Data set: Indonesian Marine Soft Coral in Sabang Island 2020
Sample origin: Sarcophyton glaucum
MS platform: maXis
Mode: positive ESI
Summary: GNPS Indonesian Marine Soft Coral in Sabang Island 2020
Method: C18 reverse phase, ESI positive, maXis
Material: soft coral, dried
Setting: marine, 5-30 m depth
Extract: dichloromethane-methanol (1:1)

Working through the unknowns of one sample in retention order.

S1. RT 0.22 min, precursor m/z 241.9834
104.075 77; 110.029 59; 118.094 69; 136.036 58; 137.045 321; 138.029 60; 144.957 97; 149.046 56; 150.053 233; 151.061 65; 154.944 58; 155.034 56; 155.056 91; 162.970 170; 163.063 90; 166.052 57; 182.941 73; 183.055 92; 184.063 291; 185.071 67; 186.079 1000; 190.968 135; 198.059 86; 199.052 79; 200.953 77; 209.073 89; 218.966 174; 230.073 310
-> No annotation.

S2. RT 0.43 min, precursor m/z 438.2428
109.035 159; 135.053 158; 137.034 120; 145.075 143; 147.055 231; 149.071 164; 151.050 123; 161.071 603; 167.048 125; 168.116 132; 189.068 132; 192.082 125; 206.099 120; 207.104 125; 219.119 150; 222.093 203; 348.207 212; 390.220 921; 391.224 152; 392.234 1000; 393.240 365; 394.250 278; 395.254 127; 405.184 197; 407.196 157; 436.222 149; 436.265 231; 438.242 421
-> Unknown.

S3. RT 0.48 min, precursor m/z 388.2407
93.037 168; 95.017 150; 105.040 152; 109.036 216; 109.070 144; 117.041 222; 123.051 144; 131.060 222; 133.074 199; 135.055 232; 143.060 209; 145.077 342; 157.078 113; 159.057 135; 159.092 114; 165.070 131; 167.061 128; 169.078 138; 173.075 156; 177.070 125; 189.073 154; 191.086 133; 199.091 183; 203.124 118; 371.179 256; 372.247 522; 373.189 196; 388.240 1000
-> Low-mass fragments fit 167.061 C11H7N2+, 143.060 C9H7N2+, 135.055 C7H7N2O+.

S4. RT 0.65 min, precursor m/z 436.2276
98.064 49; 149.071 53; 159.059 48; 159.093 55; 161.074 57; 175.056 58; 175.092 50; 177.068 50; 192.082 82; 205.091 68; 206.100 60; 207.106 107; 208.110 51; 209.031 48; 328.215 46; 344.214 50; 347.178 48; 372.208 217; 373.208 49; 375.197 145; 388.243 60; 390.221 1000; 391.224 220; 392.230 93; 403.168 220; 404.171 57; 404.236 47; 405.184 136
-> Precursor loses CH5N to 405.184, CH2O2 to 390.221.

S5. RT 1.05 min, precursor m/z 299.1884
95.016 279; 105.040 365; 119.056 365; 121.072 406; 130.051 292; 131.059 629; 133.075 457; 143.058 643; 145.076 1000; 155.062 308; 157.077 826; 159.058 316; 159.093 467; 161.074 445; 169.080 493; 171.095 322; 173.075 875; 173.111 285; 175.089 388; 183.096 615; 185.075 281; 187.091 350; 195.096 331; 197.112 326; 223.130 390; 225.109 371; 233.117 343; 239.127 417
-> No confident match or formula.

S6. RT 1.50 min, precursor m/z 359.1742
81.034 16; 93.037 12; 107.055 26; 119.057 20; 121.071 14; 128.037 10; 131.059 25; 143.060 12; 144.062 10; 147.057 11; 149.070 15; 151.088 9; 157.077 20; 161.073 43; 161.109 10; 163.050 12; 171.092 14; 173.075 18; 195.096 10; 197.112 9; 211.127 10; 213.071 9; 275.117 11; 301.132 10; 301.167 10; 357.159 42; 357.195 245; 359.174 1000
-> Low-mass fragments fit 171.092 C11H11N2+, 143.060 C9H7N2+, 81.034 C5H5O+.

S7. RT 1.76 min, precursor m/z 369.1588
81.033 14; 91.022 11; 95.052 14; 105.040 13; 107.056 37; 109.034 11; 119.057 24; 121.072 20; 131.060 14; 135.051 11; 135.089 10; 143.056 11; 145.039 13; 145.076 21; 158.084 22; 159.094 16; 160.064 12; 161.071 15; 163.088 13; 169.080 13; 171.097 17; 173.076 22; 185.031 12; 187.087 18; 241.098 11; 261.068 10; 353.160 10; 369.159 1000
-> Low-mass fragments fit 145.076 C9H9N2+, 81.033 C5H5O+.

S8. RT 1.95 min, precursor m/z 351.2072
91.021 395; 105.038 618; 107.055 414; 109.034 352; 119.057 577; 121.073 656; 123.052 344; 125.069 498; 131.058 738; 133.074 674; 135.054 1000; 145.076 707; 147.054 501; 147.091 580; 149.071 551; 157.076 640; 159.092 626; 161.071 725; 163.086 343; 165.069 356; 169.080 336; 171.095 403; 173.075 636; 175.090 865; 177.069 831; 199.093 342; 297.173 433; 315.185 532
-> Precursor loses 2 H2O to 315.185. Low-mass fragments fit 157.076 C10H9N2+, 145.076 C9H9N2+.

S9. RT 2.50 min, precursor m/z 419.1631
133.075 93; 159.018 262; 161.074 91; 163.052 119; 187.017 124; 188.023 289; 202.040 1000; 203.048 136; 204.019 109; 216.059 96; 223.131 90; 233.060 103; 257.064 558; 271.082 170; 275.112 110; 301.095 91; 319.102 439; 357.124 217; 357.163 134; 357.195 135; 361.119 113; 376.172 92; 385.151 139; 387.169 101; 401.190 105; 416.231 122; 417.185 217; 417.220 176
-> No confident match or formula.

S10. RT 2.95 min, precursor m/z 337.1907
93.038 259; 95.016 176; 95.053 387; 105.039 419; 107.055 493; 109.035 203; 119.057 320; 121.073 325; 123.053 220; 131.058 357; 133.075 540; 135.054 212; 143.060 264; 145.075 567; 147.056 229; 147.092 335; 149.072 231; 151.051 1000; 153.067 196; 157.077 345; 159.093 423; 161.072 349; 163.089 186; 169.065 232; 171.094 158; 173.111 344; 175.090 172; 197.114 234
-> Low-mass fragments fit 143.060 C9H7N2+.

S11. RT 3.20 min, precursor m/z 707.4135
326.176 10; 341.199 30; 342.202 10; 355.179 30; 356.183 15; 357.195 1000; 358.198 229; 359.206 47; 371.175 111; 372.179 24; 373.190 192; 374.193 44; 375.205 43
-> Formula candidates: C37H59N2O11+ (score 0.10, explains 97%).

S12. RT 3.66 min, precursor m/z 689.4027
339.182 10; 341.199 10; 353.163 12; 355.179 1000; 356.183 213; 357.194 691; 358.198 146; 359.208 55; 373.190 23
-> Formula candidates: C37H57N2O10+ (score 0.14, explains 100%).

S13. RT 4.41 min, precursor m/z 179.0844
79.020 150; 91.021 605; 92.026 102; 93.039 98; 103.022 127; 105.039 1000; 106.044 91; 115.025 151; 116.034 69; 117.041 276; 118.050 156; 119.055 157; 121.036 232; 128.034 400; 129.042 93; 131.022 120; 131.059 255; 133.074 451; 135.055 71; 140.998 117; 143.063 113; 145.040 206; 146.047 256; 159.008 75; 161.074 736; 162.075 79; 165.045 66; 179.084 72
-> Precursor loses H2O to 161.074, 2 H2O to 143.063.

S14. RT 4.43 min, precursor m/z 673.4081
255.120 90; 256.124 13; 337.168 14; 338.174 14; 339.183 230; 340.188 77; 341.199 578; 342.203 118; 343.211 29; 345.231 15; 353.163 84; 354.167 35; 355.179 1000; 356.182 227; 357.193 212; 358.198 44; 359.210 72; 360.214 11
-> Tentative composition C40H58NaO7+. This ion alone may not settle the call.

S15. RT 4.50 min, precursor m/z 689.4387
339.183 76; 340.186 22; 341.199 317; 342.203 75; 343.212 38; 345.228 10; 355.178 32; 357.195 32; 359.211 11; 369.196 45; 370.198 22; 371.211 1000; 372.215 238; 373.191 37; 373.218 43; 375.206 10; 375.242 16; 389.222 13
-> Formula candidates: C38H61N2O9+ (score 0.28, explains 94%).
